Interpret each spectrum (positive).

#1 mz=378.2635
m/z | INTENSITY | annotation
100.113 | 100 | C6H14N+
378.262 | 67 | precursor
185.081 | 34 | C9H13O4+
361.222 | 33 | 
259.154 | 27 | 
129.018 | 23 | C5H5O4+
279.095 | 20 | 
83.087 | 8 | 
139.001 | 7 | 
287.155 | 5 | 
What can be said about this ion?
C22H36NO4+; most likely C22H35NO4 as [M+H]+. No structure assigned. This scan alone may not settle the call. Retention time: 68 s.
Ranked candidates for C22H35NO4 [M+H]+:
  CCCCCCCCOC(=O)c1ccccc1C(=O)OCCN(CC)CC, p=0.14
  not listed, p=0.86

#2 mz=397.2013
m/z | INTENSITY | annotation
397.201 | 100 | precursor
263.128 | 33 | C15H19O4+
135.080 | 33 | C9H11O+
207.101 | 30 | C12H15O3+
119.086 | 26 | C9H11+
133.065 | 17 | C9H9O+
107.086 | 13 | C8H11+
199.111 | 7 | C14H15O+
149.096 | 5 | C10H13O+
157.101 | 4 | C12H13+
What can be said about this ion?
Best ion formula, uncertain: C24H29O5+. Retention time: 68 s.
Ranked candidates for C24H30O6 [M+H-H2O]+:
  Dimethyldibenzylidene sorbitol, Cc1ccc(C2OC3COC(c4ccc(C)c(C)c4)OC3C(C(O)CO)O2)cc1C, p=0.10
  Cc1cc(C)cc(C2OC3COC(c4cc(C)cc(C)c4)OC3C(C(O)CO)O2)c1, p=0.03
  not listed, p=0.87

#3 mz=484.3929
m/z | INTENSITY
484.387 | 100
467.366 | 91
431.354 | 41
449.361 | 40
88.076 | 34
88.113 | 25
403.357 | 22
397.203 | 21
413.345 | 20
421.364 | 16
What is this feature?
Mass differences fit NH3 to 467.366. By mass alone: 88.076 C4H10NO+. Retention time: 69 s.

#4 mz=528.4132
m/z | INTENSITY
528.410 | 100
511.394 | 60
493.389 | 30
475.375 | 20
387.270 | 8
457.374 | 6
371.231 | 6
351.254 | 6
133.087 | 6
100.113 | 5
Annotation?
Best ion formula, uncertain: C26H58NO9+. This scan alone may not settle the call. Retention time: 69 s.

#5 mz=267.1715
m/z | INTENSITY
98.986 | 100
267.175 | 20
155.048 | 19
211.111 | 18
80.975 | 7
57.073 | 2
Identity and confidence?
The ion is C12H28O4P+. May be an in-source fragment. Retention time: 70 s.

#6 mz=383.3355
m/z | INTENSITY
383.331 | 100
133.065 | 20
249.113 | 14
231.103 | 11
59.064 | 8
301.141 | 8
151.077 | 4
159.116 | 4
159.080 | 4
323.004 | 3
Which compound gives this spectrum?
Not annotated. Retention time: 70 s.

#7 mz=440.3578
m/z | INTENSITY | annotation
440.361 | 100 | precursor
423.333 | 78 | C22H47O7+
100.113 | 24 | 
273.151 | 18 | 
283.172 | 15 | 
133.064 | 10 | C9H9O+
423.222 | 8 | 
89.061 | 7 | 
133.086 | 7 | C6H13O3+
289.140 | 6 | 
Best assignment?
The ion is C22H50NO7+. This scan alone may not settle the call. Retention time: 70 s.

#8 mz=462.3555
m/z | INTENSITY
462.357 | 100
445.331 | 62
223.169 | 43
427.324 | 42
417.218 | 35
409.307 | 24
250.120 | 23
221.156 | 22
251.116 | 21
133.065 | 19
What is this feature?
Best ion formula, uncertain: C28H48NO4+. This scan alone may not settle the call. Retention time: 71 s.

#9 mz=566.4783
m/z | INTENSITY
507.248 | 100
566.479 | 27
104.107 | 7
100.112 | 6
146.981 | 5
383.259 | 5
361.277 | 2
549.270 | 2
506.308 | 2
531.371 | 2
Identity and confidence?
By mass alone: 104.107 C5H14NO+, 100.112 C6H14N+. Retention time: 71 s.

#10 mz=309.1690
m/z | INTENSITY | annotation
133.065 | 100 | C9H9O+
231.104 | 76 | 
249.114 | 53 | C14H17O4+
159.115 | 18 | 
201.094 | 18 | 
105.070 | 12 | C8H9+
210.184 | 12 | 
131.086 | 10 | C10H11+
159.079 | 8 | 
187.114 | 7 | 
Annotation?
Best ion formula, uncertain: C17H25O5+. This scan alone may not settle the call. Retention time: 73 s.

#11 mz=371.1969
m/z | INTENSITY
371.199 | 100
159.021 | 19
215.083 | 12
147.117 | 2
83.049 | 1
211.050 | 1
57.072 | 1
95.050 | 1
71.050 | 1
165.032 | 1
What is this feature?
Reads as metal adduct ion. Retention time: 73 s.

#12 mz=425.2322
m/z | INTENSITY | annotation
133.065 | 100 | C9H9O+
291.163 | 59 | 
85.029 | 14 | C4H5O2+
275.166 | 13 | 
177.128 | 13 | C12H17O+
135.080 | 13 | C9H11O+
141.091 | 13 | C8H13O2+
249.115 | 13 | 
233.116 | 12 | C14H17O3+
187.113 | 11 | C13H15O+
Annotation?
Best ion formula, uncertain: C26H33O5+. This scan alone may not settle the call. Retention time: 73 s.

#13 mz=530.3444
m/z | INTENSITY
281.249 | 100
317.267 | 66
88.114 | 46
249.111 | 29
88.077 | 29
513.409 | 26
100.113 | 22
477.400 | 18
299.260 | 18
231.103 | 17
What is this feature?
By mass alone: 100.113 C6H14N+. Retention time: 74 s.

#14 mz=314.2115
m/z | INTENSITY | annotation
119.086 | 100 | C9H11+
314.209 | 19 | precursor
279.174 | 16 | C20H23O+
249.163 | 11 | C19H21+
297.245 | 7 | 
261.163 | 5 | 
91.055 | 4 | C7H7+
279.234 | 3 | 
191.107 | 2 | 
235.150 | 2 | 
What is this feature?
C20H28NO2+; most likely C20H24O2 as [M+NH4]+. No structure assigned. Retention time: 75 s.

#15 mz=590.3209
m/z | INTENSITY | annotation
590.323 | 100 | precursor
531.248 | 51 | C27H41NaO7P+
573.402 | 13 | 
104.108 | 4 | C5H14NO+
407.256 | 3 | 
291.233 | 2 | C19H31O2+
133.085 | 2 | 
487.220 | 2 | 
447.258 | 2 | 
247.203 | 2 | 
Annotation?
Likely the lipid LPC 22:6 (C30H50NO7P, [M+Na]+). Retention time: 77 s.

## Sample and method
Run type: pooled QC
Method: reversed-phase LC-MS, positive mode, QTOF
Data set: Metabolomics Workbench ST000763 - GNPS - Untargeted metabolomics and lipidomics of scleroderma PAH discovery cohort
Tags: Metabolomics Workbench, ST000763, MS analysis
